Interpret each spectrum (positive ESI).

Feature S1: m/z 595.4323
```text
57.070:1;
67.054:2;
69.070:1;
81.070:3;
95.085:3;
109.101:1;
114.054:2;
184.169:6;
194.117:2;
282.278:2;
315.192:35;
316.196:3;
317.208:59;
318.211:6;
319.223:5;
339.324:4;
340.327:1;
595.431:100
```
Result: Tentative composition C36H60NaO5+. Estimated probability 0.64. Retention time: 576 s.
Peak formulas, by exact mass: m/z 81.070 C6H9+; m/z 95.085 C7H11+; m/z 315.192 C18H28NaO3+; m/z 317.208 C18H30NaO3+; m/z 319.223 C18H32NaO3+; m/z 339.324 C22H43O2+; m/z 595.431 precursor

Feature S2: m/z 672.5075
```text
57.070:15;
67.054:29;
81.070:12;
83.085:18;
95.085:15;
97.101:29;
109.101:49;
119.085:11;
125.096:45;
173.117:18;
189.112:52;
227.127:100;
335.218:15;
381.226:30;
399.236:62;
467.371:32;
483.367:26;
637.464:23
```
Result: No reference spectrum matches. No confident formula. By mass alone: 173.117 C9H17O3+, 125.096 C8H13O+, 119.085 C9H11+, 109.101 C8H13+, 97.101 C7H13+, 95.085 C7H11+, 83.085 C6H11+, 81.070 C6H9+, 67.054 C5H7+, 57.070 C4H9+. Retention time: 570 s.

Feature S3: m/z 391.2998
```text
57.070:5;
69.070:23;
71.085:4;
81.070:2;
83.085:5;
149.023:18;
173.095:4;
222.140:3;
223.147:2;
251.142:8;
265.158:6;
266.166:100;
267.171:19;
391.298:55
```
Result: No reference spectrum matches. No confident formula. By mass alone: 69.070 C5H9+, 57.070 C4H9+. Retention time: 575 s.

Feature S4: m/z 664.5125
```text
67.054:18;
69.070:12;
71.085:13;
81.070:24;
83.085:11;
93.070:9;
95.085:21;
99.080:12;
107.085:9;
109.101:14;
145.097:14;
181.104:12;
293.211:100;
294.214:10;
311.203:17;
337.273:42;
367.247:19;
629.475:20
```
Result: Ion C39H70NO7+, likely [M+NH4]+ of C39H66O7; structure open. A better scan would help confirm this. Estimated probability 0.75. Retention time: 581 s.
Peak formulas, by exact mass: m/z 67.054 C5H7+; m/z 69.070 C5H9+; m/z 71.085 C5H11+; m/z 81.070 C6H9+; m/z 83.085 C6H11+; m/z 93.070 C7H9+; m/z 95.085 C7H11+; m/z 99.080 C6H11O+; m/z 107.085 C8H11+; m/z 109.101 C8H13+; m/z 293.211 C18H29O3+; m/z 337.273 C21H37O3+; m/z 367.247 C21H35O5+; m/z 629.475 C39H65O6+

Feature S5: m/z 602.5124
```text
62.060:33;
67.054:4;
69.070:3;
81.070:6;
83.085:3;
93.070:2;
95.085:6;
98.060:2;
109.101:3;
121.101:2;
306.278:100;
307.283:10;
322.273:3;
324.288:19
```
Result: Tentative composition C38H68NO4+. Estimated probability 0.85. Retention time: 578 s.
Peak formulas, by exact mass: m/z 62.060 C2H8NO+; m/z 67.054 C5H7+; m/z 81.070 C6H9+; m/z 95.085 C7H11+; m/z 306.278 C20H36NO+; m/z 324.288 C20H38NO2+

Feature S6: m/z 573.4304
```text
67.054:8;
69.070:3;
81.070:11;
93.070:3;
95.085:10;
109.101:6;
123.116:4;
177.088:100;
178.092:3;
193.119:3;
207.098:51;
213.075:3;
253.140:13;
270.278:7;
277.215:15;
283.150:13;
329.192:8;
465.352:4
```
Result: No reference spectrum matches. No confident formula. By mass alone: 109.101 C8H13+, 95.085 C7H11+, 81.070 C6H9+, 67.054 C5H7+. Retention time: 574 s.

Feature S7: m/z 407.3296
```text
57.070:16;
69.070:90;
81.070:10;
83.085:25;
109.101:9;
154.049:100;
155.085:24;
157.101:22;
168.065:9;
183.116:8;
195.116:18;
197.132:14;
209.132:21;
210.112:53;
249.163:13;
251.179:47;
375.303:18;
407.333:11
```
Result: Tentative composition C29H43O+. Estimated probability 0.59. Retention time: 578 s.
Peak formulas, by exact mass: m/z 57.070 C4H9+; m/z 69.070 C5H9+; m/z 81.070 C6H9+; m/z 83.085 C6H11+; m/z 109.101 C8H13+; m/z 155.085 C12H11+; m/z 157.101 C12H13+; m/z 183.116 C14H15+; m/z 195.116 C15H15+; m/z 197.132 C15H17+; m/z 209.132 C16H17+; m/z 249.163 C19H21+; m/z 251.179 C19H23+; m/z 375.303 C28H39+; m/z 407.333 precursor
Chance of each structure for C29H46O3 [M+H-2H2O]+: COC1C=C2C(=CCC3(C)C2CCC3C(C)C=CC(C)C(C)C)C2(C)CCC(O)CC12O (0.17); other (0.83)

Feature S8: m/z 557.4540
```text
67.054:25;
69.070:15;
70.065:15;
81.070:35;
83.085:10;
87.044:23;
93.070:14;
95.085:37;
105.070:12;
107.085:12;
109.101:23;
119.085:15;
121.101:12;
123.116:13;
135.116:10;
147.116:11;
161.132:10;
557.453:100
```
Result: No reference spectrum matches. No confident formula. By mass alone: 161.132 C12H17+, 147.116 C11H15+, 135.116 C10H15+, 123.116 C9H15+, 119.085 C9H11+, 109.101 C8H13+, 107.085 C8H11+, 105.070 C8H9+, 95.085 C7H11+, 93.070 C7H9+, 87.044 C4H7O2+, 83.085 C6H11+, 81.070 C6H9+, 70.065 C4H8N+, 69.070 C5H9+, 67.054 C5H7+. Possible markers: 70.065 (proline immonium). Retention time: 570 s.

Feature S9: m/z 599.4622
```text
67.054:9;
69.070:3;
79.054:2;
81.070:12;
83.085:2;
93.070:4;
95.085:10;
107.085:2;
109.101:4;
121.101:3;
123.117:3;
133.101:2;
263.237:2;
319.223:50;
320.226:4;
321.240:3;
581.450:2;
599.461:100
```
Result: Tentative composition C36H64NaO5+. Retention time: 581 s.
Peak formulas, by exact mass: m/z 67.054 C5H7+; m/z 69.070 C5H9+; m/z 81.070 C6H9+; m/z 83.085 C6H11+; m/z 93.070 C7H9+; m/z 95.085 C7H11+; m/z 107.085 C8H11+; m/z 109.101 C8H13+; m/z 123.117 C9H15+; m/z 319.223 C18H32NaO3+; m/z 321.240 C18H34NaO3+; m/z 599.461 precursor

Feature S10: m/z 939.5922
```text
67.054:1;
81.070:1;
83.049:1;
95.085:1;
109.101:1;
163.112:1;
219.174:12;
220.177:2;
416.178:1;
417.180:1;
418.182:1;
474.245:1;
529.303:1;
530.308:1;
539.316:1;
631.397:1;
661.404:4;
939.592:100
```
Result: [M+Na]+ of C56H84O10; best candidate, uncertain: CC(C)(C)c1cc(CCC(=O)OCC(CO)(COC(=O)CCc2cc(C(C)(C)C)c(O)c(C(C)(C)C)c2)COC(=O)CCc2cc(C(C)(C)C)c(O)c(C(C)(C)C)c2)cc(C(C)(C)C)c1O. Estimated probability 0.56. Retention time: 579 s.
Peak formulas, by exact mass: m/z 67.054 C5H7+; m/z 81.070 C6H9+; m/z 83.049 C5H7O+; m/z 95.085 C7H11+; m/z 109.101 C8H13+; m/z 163.112 C11H15O+; m/z 219.174 C15H23O+; m/z 661.404 C39H58NaO7+; m/z 939.592 precursor
Chance of each structure for C56H84O10 [M+Na]+: CC(C)(C)c1cc(CCC(=O)OCC(CO)(COC(=O)CCc2cc(C(C)(C)C)c(O)c(C(C)(C)C)c2)COC(=O)CCc2cc(C(C)(C)C)c(O)c(C(C)(C)C)c2)cc(C(C)(C)C)c1O (0.56); other (0.44)

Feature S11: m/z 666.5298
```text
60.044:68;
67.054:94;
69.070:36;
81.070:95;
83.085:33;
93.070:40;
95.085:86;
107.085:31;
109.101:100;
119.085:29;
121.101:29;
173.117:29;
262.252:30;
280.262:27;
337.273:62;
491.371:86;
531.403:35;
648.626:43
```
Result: Tentative composition C39H72NO7+. Another ion of the same compound would help confirm this. Estimated probability 0.62. Retention time: 571 s.
Peak formulas, by exact mass: m/z 67.054 C5H7+; m/z 69.070 C5H9+; m/z 81.070 C6H9+; m/z 83.085 C6H11+; m/z 93.070 C7H9+; m/z 95.085 C7H11+; m/z 107.085 C8H11+; m/z 109.101 C8H13+; m/z 119.085 C9H11+; m/z 173.117 C9H17O3+; m/z 262.252 C18H32N+; m/z 280.262 C18H34NO+; m/z 337.273 C21H37O3+; m/z 491.371 C30H51O5+

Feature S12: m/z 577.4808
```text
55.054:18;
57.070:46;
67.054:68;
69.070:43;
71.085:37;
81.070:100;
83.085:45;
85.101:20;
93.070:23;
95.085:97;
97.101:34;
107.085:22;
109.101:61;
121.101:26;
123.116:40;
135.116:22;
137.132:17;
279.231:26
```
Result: Tentative composition C36H65O5+. Class: Glycerolipids. A better scan would help confirm this. Estimated probability 0.90. Retention time: 576 s.
Peak formulas, by exact mass: m/z 55.054 C4H7+; m/z 57.070 C4H9+; m/z 67.054 C5H7+; m/z 69.070 C5H9+; m/z 71.085 C5H11+; m/z 81.070 C6H9+; m/z 83.085 C6H11+; m/z 85.101 C6H13+; m/z 93.070 C7H9+; m/z 95.085 C7H11+; m/z 97.101 C7H13+; m/z 107.085 C8H11+; m/z 109.101 C8H13+; m/z 123.116 C9H15+; m/z 135.116 C10H15+; m/z 137.132 C10H17+; m/z 279.231 C18H31O2+

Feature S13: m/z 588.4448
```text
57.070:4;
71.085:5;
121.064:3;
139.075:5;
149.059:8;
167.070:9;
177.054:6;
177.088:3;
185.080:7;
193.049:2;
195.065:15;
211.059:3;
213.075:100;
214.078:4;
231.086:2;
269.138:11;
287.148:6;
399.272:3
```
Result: Ion C32H62NO8+, likely [M+NH4]+ of C32H58O8; structure open. Class: Carboxylic acids and derivatives. Estimated probability 0.88. Retention time: 576 s.
Peak formulas, by exact mass: m/z 71.085 C5H11+; m/z 139.075 C8H11O2+; m/z 149.059 C9H9O2+; m/z 167.070 C9H11O3+; m/z 177.054 C10H9O3+; m/z 185.080 C9H13O4+; m/z 195.065 C10H11O4+; m/z 213.075 C10H13O5+; m/z 269.138 C14H21O5+; m/z 287.148 C14H23O6+
Chance of each structure for C32H58O8 [M+NH4]+: tris(2-ethylhexyl) 2-acetyloxypropane-1,2,3-tricarboxylate, CCCCC(CC)COC(=O)CC(CC(=O)OCC(CC)CCCC)(OC(C)=O)C(=O)OCC(CC)CCCC (0.27); other (0.73)

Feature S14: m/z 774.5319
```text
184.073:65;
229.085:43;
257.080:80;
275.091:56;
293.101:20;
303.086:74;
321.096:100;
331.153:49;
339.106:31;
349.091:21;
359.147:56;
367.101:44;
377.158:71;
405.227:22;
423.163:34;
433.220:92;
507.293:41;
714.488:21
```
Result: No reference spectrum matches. No confident formula. Retention time: 579 s.

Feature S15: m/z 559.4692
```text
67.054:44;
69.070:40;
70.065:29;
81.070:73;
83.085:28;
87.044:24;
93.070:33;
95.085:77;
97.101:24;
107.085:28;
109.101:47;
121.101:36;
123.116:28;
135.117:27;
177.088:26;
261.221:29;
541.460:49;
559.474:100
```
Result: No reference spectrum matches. No confident formula. Precursor loses H2O to 541.460. By mass alone: 135.117 C10H15+, 123.116 C9H15+, 109.101 C8H13+, 107.085 C8H11+, 97.101 C7H13+, 95.085 C7H11+, 93.070 C7H9+, 87.044 C4H7O2+, 83.085 C6H11+, 81.070 C6H9+, 70.065 C4H8N+, 69.070 C5H9+, 67.054 C5H7+. Possible markers: 70.065 (proline immonium). Retention time: 577 s.

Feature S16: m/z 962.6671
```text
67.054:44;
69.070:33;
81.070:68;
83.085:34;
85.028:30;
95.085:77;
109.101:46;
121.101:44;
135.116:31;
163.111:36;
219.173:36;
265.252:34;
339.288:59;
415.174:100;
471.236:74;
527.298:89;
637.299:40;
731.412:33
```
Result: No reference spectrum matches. No confident formula. By mass alone: 163.111 C11H15O+, 135.116 C10H15+, 109.101 C8H13+, 95.085 C7H11+, 85.028 C4H5O2+, 83.085 C6H11+, 81.070 C6H9+, 69.070 C5H9+, 67.054 C5H7+. Retention time: 579 s.

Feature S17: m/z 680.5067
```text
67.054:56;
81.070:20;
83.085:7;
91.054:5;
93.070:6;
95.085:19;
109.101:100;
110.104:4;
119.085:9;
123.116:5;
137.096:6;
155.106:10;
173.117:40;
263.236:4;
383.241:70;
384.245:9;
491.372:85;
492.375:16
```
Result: Tentative composition C39H70NO8+. Retention time: 577 s.
Peak formulas, by exact mass: m/z 67.054 C5H7+; m/z 81.070 C6H9+; m/z 83.085 C6H11+; m/z 91.054 C7H7+; m/z 93.070 C7H9+; m/z 95.085 C7H11+; m/z 109.101 C8H13+; m/z 119.085 C9H11+; m/z 123.116 C9H15+; m/z 137.096 C9H13O+; m/z 155.106 C9H15O2+; m/z 173.117 C9H17O3+; m/z 263.236 C18H31O+; m/z 383.241 C21H35O6+; m/z 491.372 C30H51O5+

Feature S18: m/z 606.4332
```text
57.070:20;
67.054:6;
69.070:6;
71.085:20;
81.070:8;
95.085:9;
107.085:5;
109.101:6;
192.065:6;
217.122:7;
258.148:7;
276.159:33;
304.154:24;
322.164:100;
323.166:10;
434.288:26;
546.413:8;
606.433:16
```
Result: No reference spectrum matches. Formula candidates: C35H60NO7+ 0.38. By mass alone: 109.101 C8H13+, 107.085 C8H11+, 95.085 C7H11+, 81.070 C6H9+, 71.085 C5H11+, 69.070 C5H9+, 67.054 C5H7+, 57.070 C4H9+. Retention time: 574 s.

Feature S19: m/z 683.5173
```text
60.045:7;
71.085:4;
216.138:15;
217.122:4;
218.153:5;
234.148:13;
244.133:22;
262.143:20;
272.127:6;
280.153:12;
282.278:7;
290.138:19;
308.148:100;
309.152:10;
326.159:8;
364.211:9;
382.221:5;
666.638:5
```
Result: Tentative composition C38H71N2O8+. Estimated probability 0.58. Retention time: 583 s.
Peak formulas, by exact mass: m/z 60.045 C2H6NO+; m/z 216.138 C14H18NO+; m/z 218.153 C14H20NO+; m/z 234.148 C14H20NO2+; m/z 244.133 C15H18NO2+; m/z 262.143 C15H20NO3+; m/z 272.127 C16H18NO3+; m/z 280.153 C15H22NO4+; m/z 282.278 C18H36NO+; m/z 290.138 C16H20NO4+; m/z 308.148 C16H22NO5+; m/z 326.159 C16H24NO6+; m/z 364.211 C20H30NO5+; m/z 382.221 C20H32NO6+

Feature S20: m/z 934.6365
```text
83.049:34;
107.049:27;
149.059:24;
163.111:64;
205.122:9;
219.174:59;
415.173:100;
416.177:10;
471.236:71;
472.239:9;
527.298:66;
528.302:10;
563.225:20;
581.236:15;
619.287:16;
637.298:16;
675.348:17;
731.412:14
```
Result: Likely CC(C)(C)c1cc(CCC(=O)OCC(CO)(COC(=O)CCc2cc(C(C)(C)C)c(O)c(C(C)(C)C)c2)COC(=O)CCc2cc(C(C)(C)C)c(O)c(C(C)(C)C)c2)cc(C(C)(C)C)c1O (C56H84O10, [M+NH4]+). Estimated probability 0.75. Retention time: 577 s.
Peak formulas, by exact mass: m/z 83.049 C5H7O+; m/z 107.049 C7H7O+ hydroxybenzyl; m/z 149.059 C9H9O2+; m/z 163.111 C11H15O+; m/z 205.122 C13H17O2+; m/z 219.174 C15H23O+ (*Cc1cc(C(C)(C)C)c(O)c(C(C)(C)C)c1); m/z 415.173 C23H27O7+; m/z 471.236 C27H35O7+; m/z 527.298 C31H43O7+; m/z 581.236 C32H37O10+; m/z 637.298 C36H45O10+
Chance of each structure for C56H84O10 [M+NH4]+: CC(C)(C)c1cc(CCC(=O)OCC(CO)(COC(=O)CCc2cc(C(C)(C)C)c(O)c(C(C)(C)C)c2)COC(=O)CCc2cc(C(C)(C)C)c(O)c(C(C)(C)C)c2)cc(C(C)(C)C)c1O (0.75); other (0.25)

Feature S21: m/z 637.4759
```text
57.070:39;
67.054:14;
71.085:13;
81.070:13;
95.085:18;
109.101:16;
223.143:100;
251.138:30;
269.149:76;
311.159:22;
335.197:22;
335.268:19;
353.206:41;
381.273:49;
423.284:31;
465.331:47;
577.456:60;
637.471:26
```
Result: Tentative composition C39H66NaO5+. Another ion of the same compound would help confirm this. Retention time: 571 s.

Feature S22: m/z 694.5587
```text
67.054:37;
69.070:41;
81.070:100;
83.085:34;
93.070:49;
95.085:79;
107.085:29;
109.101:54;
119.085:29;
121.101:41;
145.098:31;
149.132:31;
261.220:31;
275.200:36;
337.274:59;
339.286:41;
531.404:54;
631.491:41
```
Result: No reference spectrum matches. Formula candidates: C41H76NO7+ 0.78. The first would be C41H75NO7 as [M+H]+. If C41H76NO7+: peaks explained: 631.491 C39H67O6+, 337.274 C21H37O3+, 275.200 C18H27O2+, 261.220 C18H29O+, 149.132 C11H17+, 119.085 C9H11+, 109.101 C8H13+, 107.085 C8H11+, 95.085 C7H11+, 93.070 C7H9+, 83.085 C6H11+, 81.070 C6H9+, 69.070 C5H9+, 67.054 C5H7+. Retention time: 574 s.

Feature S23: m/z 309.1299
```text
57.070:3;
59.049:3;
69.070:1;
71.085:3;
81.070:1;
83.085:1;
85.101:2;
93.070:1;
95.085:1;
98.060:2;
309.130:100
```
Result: Ion C14H22NaO6+, likely [M+Na]+ of C14H22O6; structure open. A better scan would help confirm this. Estimated probability 0.70. Retention time: 579 s.
Peak formulas, by exact mass: m/z 57.070 C4H9+; m/z 59.049 C3H7O+; m/z 69.070 C5H9+; m/z 71.085 C5H11+; m/z 81.070 C6H9+; m/z 83.085 C6H11+; m/z 85.101 C6H13+; m/z 93.070 C7H9+; m/z 95.085 C7H11+; m/z 309.130 precursor

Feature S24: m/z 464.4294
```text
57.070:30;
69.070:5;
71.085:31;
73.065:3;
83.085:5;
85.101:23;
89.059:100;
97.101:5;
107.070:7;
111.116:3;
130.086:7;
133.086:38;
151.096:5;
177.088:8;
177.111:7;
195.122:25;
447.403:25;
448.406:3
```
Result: [M+NH4]+ of C26H54O5; a weak lead is 2-[2-[2-(2-octadecoxyethoxy)ethoxy]ethoxy]ethanol, CCCCCCCCCCCCCCCCCCOCCOCCOCCOCCO or something close to it. Class: Organooxygen compounds. Estimated probability 0.52. Retention time: 570 s.
Peak formulas, by exact mass: m/z 57.070 C4H9+; m/z 69.070 C5H9+; m/z 71.085 C5H11+; m/z 83.085 C6H11+; m/z 85.101 C6H13+; m/z 97.101 C7H13+; m/z 107.070 C4H11O3+; m/z 151.096 C6H15O4+; m/z 195.122 C8H19O5+; m/z 447.403 C26H55O5+
Chance of each structure for C26H54O5 [M+NH4]+: 2-[2-[2-(2-octadecoxyethoxy)ethoxy]ethoxy]ethanol, CCCCCCCCCCCCCCCCCCOCCOCCOCCOCCO (0.42); other (0.58)

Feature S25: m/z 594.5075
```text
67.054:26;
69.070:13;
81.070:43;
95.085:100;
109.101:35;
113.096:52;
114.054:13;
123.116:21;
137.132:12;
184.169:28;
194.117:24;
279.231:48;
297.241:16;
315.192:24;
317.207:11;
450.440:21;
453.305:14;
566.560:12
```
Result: Tentative composition C36H68NO5+. Estimated probability 0.52. Retention time: 582 s.
Peak formulas, by exact mass: m/z 67.054 C5H7+; m/z 69.070 C5H9+; m/z 81.070 C6H9+; m/z 95.085 C7H11+; m/z 109.101 C8H13+; m/z 113.096 C7H13O+; m/z 123.116 C9H15+; m/z 137.132 C10H17+; m/z 184.169 C11H22NO+; m/z 194.117 C11H16NO2+; m/z 279.231 C18H31O2+; m/z 297.241 C18H33O3+

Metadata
Source: Alternaria
MS platform: Q Exactive
Study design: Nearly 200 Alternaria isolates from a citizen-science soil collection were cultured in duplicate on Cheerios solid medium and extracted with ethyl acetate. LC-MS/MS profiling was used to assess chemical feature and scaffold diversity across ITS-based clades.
Sample: extract: ethyl acetate; time: 3 weeks; material: fungal culture extract; method: C18 reverse phase, positive ESI, Q Exactive
Data set: Chemical and Genetic Fungal Diversity
